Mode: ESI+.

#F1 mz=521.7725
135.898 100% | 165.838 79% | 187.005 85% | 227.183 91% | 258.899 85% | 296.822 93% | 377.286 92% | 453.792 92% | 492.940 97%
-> Reads as inorganic or metal-containing ion. Retention 0.9 min. Energy setting: 23.

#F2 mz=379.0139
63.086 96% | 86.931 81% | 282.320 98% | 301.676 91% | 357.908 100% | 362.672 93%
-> Reads as inorganic or metal-containing ion. Retention 1.0 min. Energy setting: 23.

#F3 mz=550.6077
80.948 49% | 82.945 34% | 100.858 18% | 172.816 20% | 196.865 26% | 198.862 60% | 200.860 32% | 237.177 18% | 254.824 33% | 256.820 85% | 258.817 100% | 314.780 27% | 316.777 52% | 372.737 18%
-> Reads as inorganic or metal-containing ion. Retention 1.5 min. Energy setting: 23.

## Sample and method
Organism: Homo sapiens
Acquired on: Thermo Orbitrap Exploris 240
Strain: HFF-hTERT fibroblasts
Time: 48 hours post infection
Treatment: HCMV infection (TB40/E-GFP)
Material: cultured fibroblast cells
Sample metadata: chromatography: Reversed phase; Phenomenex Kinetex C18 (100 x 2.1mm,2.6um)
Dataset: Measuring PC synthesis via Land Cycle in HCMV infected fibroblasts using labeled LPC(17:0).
